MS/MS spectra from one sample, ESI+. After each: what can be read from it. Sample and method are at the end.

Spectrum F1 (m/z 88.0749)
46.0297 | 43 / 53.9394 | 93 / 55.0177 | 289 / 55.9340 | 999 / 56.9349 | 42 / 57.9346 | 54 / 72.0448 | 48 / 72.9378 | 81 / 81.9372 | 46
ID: Ion formula probably C4H10NO+. Some main peaks are unassigned, so the spectrum may be mixed. Elutes at 96 s.

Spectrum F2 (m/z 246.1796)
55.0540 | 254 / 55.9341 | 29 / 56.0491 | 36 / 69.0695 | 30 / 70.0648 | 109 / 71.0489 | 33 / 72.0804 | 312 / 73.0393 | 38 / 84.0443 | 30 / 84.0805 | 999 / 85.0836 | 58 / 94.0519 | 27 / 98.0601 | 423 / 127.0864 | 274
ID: Ion formula probably C11H24N3O3+. Elutes at 108 s.
Ranked candidates for C11H23N3O3 [M+H]+: Valyllysine, CC(C)C(N)C(=O)NC(CCCCN)C(=O)O: 14% | Lysylvaline, CC(C)C(NC(=O)C(N)CCCCN)C(=O)O: 5% | other: 81%
Assigned peaks: 127.0864 = C6H11N2O+ | 98.0601 = C5H8NO+ | 84.0805 = C5H10N+ | 72.0804 = C4H10N+ | 70.0648 = C4H8N+ | 55.0540 = C4H7+

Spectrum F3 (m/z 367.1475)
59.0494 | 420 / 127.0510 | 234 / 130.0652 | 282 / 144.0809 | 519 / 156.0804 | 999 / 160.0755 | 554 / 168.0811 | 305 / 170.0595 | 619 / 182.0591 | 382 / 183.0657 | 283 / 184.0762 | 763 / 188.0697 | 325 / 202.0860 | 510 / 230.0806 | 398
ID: The ion at 184.0762 would be the monomer if this is a proton-bound dimer. Candidate ion formulas, none certain: C17H23N2O7+ (score 0.47, explains 90%). Small ions: 156.0804 C11H10N+, 144.0809 C10H10N+, 130.0652 C9H8N+, 59.0494 C3H7O+. Often a marker: 130.0652 (indole methylene); isomers are possible. Elutes at 110 s.

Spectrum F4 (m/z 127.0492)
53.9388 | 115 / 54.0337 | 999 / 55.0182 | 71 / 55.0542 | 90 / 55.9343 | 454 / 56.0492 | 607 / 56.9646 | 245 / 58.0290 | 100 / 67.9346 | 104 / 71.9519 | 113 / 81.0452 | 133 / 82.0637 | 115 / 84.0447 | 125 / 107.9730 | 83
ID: Likely formula C5H6N2O2 ([M+H]+, ion C5H7N2O2+). Elutes at 112 s.
Ranked candidates for C5H6N2O2 [M+H]+: Thymine, Cc1cnc(O)nc1O: 29% | 4,5-dihydro-1H-1,4-diazepine-2,3-dione, O=C1NC=CCNC1=O: 4% | 5-methylidenepiperazine-2,3-dione, C=C1CNC(=O)C(=O)N1: 4% | other: 63%
Assigned peaks: 84.0447 = C4H6NO+ (HNCO lost) | 81.0452 = C4H5N2+ (CH2O2 lost) | 58.0290 = C2H4NO+ (C3H3NO lost) | 56.0492 = C3H6N+ (C2HNO2 lost) | 55.0542 = C4H7+ (CN2O2 lost) | 55.0182 = C3H3O+ (C2H4N2O lost) | 54.0337 = C3H4N+ (C2H3NO2 lost)

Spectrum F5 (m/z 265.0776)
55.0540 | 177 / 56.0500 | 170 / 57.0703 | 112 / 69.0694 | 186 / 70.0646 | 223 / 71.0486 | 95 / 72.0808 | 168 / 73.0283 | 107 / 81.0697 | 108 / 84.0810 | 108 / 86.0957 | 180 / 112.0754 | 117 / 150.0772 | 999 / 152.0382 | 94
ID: Ion formula probably C10H14N2NaO5+. The call may need more than this one scan. Elutes at 113 s.
Ranked candidates for C10H14N2O5 [M+Na]+: Thymidine, Cc1cn(C2CC(O)C(CO)O2)c(=O)[nH]c1=O: 14% | other: 86%
Assigned peaks: 112.0754 = C6H10NO+ | 86.0957 = C5H12N+ | 84.0810 = C5H10N+ | 81.0697 = C6H9+ | 73.0283 = C3H5O2+ | 72.0808 = C4H10N+ | 71.0486 = C4H7O+ | 70.0646 = C4H8N+ | 69.0694 = C5H9+ | 57.0703 = C4H9+ | 56.0500 = C3H6N+ | 55.0540 = C4H7+

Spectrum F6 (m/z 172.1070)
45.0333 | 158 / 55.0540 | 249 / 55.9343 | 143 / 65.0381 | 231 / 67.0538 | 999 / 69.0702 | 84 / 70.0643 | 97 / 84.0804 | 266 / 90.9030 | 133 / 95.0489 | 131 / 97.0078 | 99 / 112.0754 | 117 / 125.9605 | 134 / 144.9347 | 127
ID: Likely formula C7H13N3O2 ([M+H]+, ion C7H14N3O2+). Elutes at 115 s.
Assigned peaks: 112.0754 = C6H10NO+ (CH4N2O lost) | 95.0489 = C6H7O+ (CH7N3O lost) | 84.0804 = C5H10N+ (C2H4N2O2 lost) | 70.0643 = C4H8N+ | 69.0702 = C5H9+ | 67.0538 = C5H7+ | 65.0381 = C5H5+ | 55.0540 = C4H7+ | 45.0333 = C2H5O+

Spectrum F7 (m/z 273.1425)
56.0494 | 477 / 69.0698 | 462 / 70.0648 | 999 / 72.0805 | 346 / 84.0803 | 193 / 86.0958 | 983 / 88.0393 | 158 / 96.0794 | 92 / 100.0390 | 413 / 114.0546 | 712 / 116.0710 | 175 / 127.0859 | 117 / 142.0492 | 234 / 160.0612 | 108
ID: Ion formula probably C12H21N2O5+. Likely class: Carboxylic acids and derivatives. Elutes at 126 s.
Assigned peaks: 160.0612 = C6H10NO4+ | 142.0492 = C6H8NO3+ | 127.0859 = C6H11N2O+ | 116.0710 = C5H10NO2+ | 114.0546 = C5H8NO2+ | 100.0390 = C4H6NO2+ | 88.0393 = C3H6NO2+ | 86.0958 = C5H12N+ | 84.0803 = C5H10N+ | 72.0805 = C4H10N+ | 70.0648 = C4H8N+ | 69.0698 = C5H9+ | 56.0494 = C3H6N+

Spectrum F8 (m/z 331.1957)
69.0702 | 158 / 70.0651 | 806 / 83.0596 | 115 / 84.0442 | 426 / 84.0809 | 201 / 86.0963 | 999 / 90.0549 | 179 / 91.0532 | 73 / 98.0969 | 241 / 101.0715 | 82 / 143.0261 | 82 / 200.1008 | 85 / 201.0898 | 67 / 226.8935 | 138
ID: Candidate ion formulas, none certain: C14H27N4O5+ (score 0.12, explains 76%). Small ions: 101.0715 C4H9N2O+, 98.0969 C6H12N+, 90.0549 C3H8NO2+, 86.0963 C5H12N+, 84.0809 C5H10N+, 84.0442 C4H6NO+, 83.0596 C4H7N2+, 70.0651 C4H8N+, 69.0702 C5H9+. Often a marker: 86.0963 (leucine or isoleucine immonium), 84.0809 (lysine or pipecolate immonium), 84.0442 (glutamate or glutamine fragment); isomers are possible. Elutes at 152 s.

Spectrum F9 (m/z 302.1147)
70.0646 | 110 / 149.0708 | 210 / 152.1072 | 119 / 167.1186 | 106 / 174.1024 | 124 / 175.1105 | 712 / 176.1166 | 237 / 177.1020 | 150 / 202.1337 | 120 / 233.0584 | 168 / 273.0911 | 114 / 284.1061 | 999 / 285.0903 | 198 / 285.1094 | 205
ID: Ion formula probably C12H20N3O4S+. Elutes at 156 s.
Assigned peaks: 285.0903 = C12H17N2O4S+ (NH3 lost) | 284.1061 = C12H18N3O3S+ (H2O lost) | 273.0911 = C11H17N2O4S+ (CH3N lost) | 233.0584 = C8H13N2O4S+ (C4H7N lost) | 202.1337 = C12H16N3+ (H4O4S lost) | 177.1020 = C10H13N2O+ | 175.1105 = C10H13N3+• | 174.1024 = C10H12N3+ | 167.1186 = C9H15N2O+ | 152.1072 = C9H14NO+ | 149.0708 = C8H9N2O+ | 70.0646 = C4H8N+

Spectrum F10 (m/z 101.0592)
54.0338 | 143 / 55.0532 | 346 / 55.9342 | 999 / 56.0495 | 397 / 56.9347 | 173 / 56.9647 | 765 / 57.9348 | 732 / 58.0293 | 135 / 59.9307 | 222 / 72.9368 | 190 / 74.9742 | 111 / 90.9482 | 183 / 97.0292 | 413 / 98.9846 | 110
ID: Small ions: 58.0293 C2H4NO+, 56.0495 C3H6N+, 54.0338 C3H4N+. Elutes at 157 s.

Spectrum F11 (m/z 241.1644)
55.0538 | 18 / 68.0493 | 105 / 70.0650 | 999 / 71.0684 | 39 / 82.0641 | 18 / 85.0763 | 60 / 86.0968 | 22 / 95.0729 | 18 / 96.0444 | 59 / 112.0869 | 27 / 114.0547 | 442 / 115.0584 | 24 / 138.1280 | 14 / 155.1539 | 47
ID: Candidate ion formulas, none certain: C11H21N4O2+ (score 0.64, explains 88%). Assuming C11H21N4O2+: main product ions: 155.1539 C9H19N2+, 114.0547 C5H8NO2+, 96.0444 C5H6NO+, 85.0763 C4H9N2+, 70.0650 C4H8N+, 68.0493 C4H6N+. Elutes at 158 s.

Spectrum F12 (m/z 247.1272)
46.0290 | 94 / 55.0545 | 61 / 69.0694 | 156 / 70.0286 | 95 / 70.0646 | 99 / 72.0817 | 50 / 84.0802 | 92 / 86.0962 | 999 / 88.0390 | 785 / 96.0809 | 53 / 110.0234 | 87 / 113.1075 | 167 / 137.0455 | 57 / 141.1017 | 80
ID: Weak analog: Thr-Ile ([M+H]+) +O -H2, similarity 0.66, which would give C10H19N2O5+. Candidate ion formulas, none certain: C10H19N2O5+ (score 0.65, explains 94%). Top candidate: [M+H]+ of C10H18N2O5. Assuming C10H19N2O5+: fragment formulas: 141.1017 C7H13N2O+, 137.0455 C4H9O5+, 113.1075 C6H13N2+, 110.0234 C5H4NO2+, 96.0809 C6H10N+, 88.0390 C3H6NO2+, 86.0962 C5H12N+, 84.0802 C5H10N+, 72.0817 C4H10N+, 70.0646 C4H8N+, 70.0286 C3H4NO+, 69.0694 C5H9+, 55.0545 C4H7+, 46.0290 CH4NO+. Elutes at 171 s.

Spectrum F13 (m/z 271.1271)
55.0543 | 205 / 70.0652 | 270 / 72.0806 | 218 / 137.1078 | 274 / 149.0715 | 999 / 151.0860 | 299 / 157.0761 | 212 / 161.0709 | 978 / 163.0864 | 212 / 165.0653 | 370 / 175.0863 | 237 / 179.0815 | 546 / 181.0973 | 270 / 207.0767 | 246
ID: Ion formula probably C12H19N2O5+. Elutes at 193 s.
Assigned peaks: 207.0767 = C10H11N2O3+ (C2H8O2 lost) | 181.0973 = C9H13N2O2+ (C3H6O3 lost) | 179.0815 = C9H11N2O2+ (C3H8O3 lost) | 175.0863 = C10H11N2O+ (C2H8O4 lost) | 165.0653 = C8H9N2O2+ | 163.0864 = C9H11N2O+ | 161.0709 = C9H9N2O+ | 157.0761 = C10H9N2+ | 151.0860 = C8H11N2O+ | 149.0715 = C8H9N2O+ | 137.1078 = C8H13N2+ | 72.0806 = C4H10N+ | 70.0652 = C4H8N+ | 55.0543 = C4H7+

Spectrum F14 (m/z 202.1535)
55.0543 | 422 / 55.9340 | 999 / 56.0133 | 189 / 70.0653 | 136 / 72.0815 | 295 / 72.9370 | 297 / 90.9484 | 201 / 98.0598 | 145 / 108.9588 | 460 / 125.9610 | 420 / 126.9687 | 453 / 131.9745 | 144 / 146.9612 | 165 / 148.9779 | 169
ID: Small ions: 70.0653 C4H8N+, 56.0133 C2H2NO+, 55.0543 C4H7+. Elutes at 211 s.

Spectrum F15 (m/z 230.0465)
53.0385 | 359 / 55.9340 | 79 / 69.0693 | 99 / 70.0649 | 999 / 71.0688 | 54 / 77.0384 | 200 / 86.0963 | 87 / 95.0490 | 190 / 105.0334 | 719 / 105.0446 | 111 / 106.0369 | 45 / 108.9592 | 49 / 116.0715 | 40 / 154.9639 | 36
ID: Candidate ion formulas, none certain: C9H12NO4S+ (score 0.61, explains 74%); C12H9ClN3+ (score 0.39, explains 54%). Top candidate: [M+H]+ of C9H11NO4S. Assuming C9H12NO4S+: fragment formulas: 116.0715 C5H10NO2+, 108.9592 CHO4S+, 105.0334 C7H5O+, 95.0490 C6H7O+, 77.0384 C6H5+, 70.0649 C4H8N+, 69.0693 C5H9+, 53.0385 C4H5+. Elutes at 218 s.

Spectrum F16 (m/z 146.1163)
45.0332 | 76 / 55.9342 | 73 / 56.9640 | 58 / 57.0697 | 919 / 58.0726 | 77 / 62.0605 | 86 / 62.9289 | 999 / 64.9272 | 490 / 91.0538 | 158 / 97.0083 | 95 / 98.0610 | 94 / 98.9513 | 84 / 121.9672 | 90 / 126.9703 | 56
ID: Composition C7H16NO2+; not identified further. Some main peaks are unassigned, so the spectrum may be mixed. Elutes at 219 s.

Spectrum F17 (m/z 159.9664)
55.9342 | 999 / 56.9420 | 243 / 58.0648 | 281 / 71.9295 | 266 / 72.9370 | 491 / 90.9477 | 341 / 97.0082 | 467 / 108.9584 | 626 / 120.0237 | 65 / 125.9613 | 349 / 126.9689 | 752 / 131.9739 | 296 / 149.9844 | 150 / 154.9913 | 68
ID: Likely inorganic or metal-containing ion. Elutes at 226 s.

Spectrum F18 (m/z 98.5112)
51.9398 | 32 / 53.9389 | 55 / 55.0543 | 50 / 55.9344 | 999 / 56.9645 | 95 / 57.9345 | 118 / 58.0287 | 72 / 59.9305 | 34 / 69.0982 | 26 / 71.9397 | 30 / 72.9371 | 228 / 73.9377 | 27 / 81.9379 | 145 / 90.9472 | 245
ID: No annotation. Elutes at 239 s.

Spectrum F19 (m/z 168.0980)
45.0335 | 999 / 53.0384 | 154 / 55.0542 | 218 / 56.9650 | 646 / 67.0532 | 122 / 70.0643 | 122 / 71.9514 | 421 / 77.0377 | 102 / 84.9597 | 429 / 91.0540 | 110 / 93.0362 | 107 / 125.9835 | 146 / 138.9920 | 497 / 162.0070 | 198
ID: Composition C7H15NNaO2+; not identified further. Another ion of the same compound would help confirm this. Some main peaks are unassigned, so the spectrum may be mixed. Elutes at 246 s.

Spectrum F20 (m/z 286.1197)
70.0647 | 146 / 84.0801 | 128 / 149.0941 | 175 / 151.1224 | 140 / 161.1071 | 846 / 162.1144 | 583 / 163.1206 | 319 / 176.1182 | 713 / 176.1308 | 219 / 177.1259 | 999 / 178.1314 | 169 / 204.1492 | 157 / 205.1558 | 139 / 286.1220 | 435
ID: Candidate ion formulas, none certain: C12H20N3O3S+ (score 0.44, explains 90%). Small ions: 161.1071 C10H13N2+, 151.1224 C9H15N2+, 84.0801 C5H10N+, 70.0647 C4H8N+. Elutes at 261 s.

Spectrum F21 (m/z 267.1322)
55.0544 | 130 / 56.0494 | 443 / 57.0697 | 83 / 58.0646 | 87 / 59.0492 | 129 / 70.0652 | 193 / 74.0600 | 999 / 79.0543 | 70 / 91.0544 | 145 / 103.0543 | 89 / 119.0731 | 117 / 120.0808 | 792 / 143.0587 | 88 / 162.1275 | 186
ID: [M+H]+ of C13H18N2O4; probably H-Thr-Phe-OH, CC(O)C(N)C(=O)NC(Cc1ccccc1)C(=O)O or a near isomer. Elutes at 264 s.
Ranked candidates for C13H18N2O4 [M+H]+: H-Thr-Phe-OH, CC(O)C(N)C(=O)NC(Cc1ccccc1)C(=O)O: 79% | other: 21%
Assigned peaks: 162.1275 = C11H16N+ | 120.0808 = C8H10N+ | 119.0731 = C8H9N+• | 103.0543 = C8H7+ | 91.0544 = C7H7+ | 79.0543 = C6H7+ | 74.0600 = C3H8NO+ | 70.0652 = C4H8N+ | 59.0492 = C3H7O+ | 58.0646 = C3H8N+ | 57.0697 = C4H9+ | 56.0494 = C3H6N+ | 55.0544 = C4H7+

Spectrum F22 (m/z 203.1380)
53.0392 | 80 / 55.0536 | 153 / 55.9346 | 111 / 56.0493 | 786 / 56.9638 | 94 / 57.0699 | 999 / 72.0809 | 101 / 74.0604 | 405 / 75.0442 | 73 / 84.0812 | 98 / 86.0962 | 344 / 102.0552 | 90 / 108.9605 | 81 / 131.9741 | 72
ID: Ion formula probably C9H19N2O3+. Elutes at 280 s.
Assigned peaks: 102.0552 = C4H8NO2+ | 86.0962 = C5H12N+ | 84.0812 = C5H10N+ | 75.0442 = C3H7O2+ | 74.0604 = C3H8NO+ | 72.0809 = C4H10N+ | 57.0699 = C4H9+ | 56.0493 = C3H6N+ | 55.0536 = C4H7+ | 53.0392 = C4H5+

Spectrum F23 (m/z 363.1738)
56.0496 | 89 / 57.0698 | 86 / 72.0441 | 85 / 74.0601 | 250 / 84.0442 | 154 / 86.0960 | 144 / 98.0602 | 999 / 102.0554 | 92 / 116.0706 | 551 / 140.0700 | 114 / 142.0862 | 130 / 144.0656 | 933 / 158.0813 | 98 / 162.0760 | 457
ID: Candidate ion formulas, none certain: C15H27N2O8+ (score 0.44, explains 94%). Small ions: 144.0656 C6H10NO3+, 116.0706 C5H10NO2+, 102.0554 C4H8NO2+, 86.0960 C5H12N+, 84.0442 C4H6NO+, 74.0601 C3H8NO+, 72.0441 C3H6NO+, 57.0698 C4H9+, 56.0496 C3H6N+. Often a marker: 84.0442 (glutamate or glutamine fragment); isomers are possible. Elutes at 283 s.

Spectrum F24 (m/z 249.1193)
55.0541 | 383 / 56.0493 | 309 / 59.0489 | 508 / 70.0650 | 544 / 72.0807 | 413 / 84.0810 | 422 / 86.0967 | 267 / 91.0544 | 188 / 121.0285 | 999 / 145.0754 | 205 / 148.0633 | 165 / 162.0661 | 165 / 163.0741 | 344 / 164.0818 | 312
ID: Candidate ion formulas, none certain: C11H18N2NaO3+ (score 0.10, explains 82%). Small ions: 91.0544 C7H7+, 86.0967 C5H12N+, 84.0810 C5H10N+, 72.0807 C4H10N+, 70.0650 C4H8N+, 59.0489 C3H7O+, 56.0493 C3H6N+, 55.0541 C4H7+. Often a marker: 91.0544 (benzyl or tropylium), 86.0967 (leucine or isoleucine immonium), 84.0810 (lysine or pipecolate immonium); isomers are possible. Elutes at 285 s.

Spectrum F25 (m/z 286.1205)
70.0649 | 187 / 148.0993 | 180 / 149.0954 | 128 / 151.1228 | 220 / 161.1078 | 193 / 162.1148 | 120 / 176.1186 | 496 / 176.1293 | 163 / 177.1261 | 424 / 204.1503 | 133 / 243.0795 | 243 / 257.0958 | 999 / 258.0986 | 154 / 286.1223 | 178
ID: Candidate ion formulas, none certain: C12H20N3O3S+ (score 0.90, explains 92%). Top candidate: [M+H]+ of C12H19N3O3S. Assuming C12H20N3O3S+: fragments: 257.0958 C11H17N2O3S+, 243.0795 C10H15N2O3S+, 204.1503 C12H18N3+, 176.1293 C8H18NO3+, 176.1186 C10H14N3+, 161.1078 C10H13N2+, 151.1228 C9H15N2+, 149.0954 C10H13O+, 70.0649 C4H8N+. Elutes at 287 s.

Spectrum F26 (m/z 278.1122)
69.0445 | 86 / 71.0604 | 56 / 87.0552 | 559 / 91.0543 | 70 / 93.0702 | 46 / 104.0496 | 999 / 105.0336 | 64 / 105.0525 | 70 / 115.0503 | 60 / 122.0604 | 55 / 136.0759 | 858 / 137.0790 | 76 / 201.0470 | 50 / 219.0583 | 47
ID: Ion formula probably C13H16N3O4+. Elutes at 290 s.
Assigned peaks: 136.0759 = C8H10NO+ | 122.0604 = C7H8NO+ | 115.0503 = C4H7N2O2+ | 105.0336 = C7H5O+ | 104.0496 = C7H6N+ | 93.0702 = C7H9+ | 91.0543 = C7H7+ | 87.0552 = C3H7N2O+ | 71.0604 = C3H7N2+ | 69.0445 = C3H5N2+

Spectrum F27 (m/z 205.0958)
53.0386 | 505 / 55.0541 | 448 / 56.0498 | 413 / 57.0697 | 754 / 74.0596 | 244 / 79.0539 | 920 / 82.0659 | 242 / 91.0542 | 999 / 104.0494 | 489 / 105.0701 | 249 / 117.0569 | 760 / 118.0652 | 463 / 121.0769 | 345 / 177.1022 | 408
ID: Likely formula C11H12N2O2 ([M+H]+, ion C11H13N2O2+). Elutes at 293 s.
Ranked candidates for C11H12N2O2 [M+H]+: Fenozolone, CCNC1=NC(=O)C(c2ccccc2)O1: 25% | Ethotoin, CCN1C(=O)NC(c2ccccc2)C1=O: 9% | other: 66%
Assigned peaks: 177.1022 = C10H13N2O+ (CO lost) | 121.0769 = C7H9N2+ (C4H4O2 lost) | 118.0652 = C8H8N+ (C3H5NO2 lost) | 117.0569 = C8H7N+• | 105.0701 = C8H9+ | 104.0494 = C7H6N+ | 91.0542 = C7H7+ | 82.0659 = C5H8N+ | 79.0539 = C6H7+ | 74.0596 = C3H8NO+ | 57.0697 = C4H9+ | 56.0498 = C3H6N+ | 55.0541 = C4H7+ | 53.0386 = C4H5+

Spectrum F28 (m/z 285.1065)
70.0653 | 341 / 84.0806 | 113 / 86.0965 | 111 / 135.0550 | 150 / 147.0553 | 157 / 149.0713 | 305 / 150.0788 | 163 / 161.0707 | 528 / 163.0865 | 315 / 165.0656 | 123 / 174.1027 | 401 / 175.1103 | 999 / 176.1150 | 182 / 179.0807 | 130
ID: Small ions: 86.0965 C5H12N+, 84.0806 C5H10N+, 70.0653 C4H8N+. Often a marker: 70.0653 (proline immonium); isomers are possible. Elutes at 295 s.

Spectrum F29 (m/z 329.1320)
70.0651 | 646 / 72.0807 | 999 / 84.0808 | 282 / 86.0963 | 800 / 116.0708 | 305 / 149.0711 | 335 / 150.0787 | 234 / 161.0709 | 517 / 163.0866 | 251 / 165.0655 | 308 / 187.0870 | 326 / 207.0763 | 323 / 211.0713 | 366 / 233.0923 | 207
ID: Ion formula probably C14H21N2O7+. Elutes at 309 s.
Assigned peaks: 233.0923 = C12H13N2O3+ (C2H8O4 lost) | 211.0713 = C9H11N2O4+ | 207.0763 = C10H11N2O3+ | 187.0870 = C11H11N2O+ | 165.0655 = C8H9N2O2+ | 163.0866 = C9H11N2O+ | 161.0709 = C9H9N2O+ | 150.0787 = C8H10N2O+• | 149.0711 = C8H9N2O+ | 116.0708 = C5H10NO2+ | 86.0963 = C5H12N+ | 84.0808 = C5H10N+ | 72.0807 = C4H10N+ | 70.0651 = C4H8N+

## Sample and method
Sample origin: Scopalina hapalia
Sample: material: marine sponge; extract: dichloromethane-methanol (1:1) crude extract; method: UHPLC-HRMS/MS positive mode
Dataset: Scopalina crude extracts
Keywords: Marine sponge
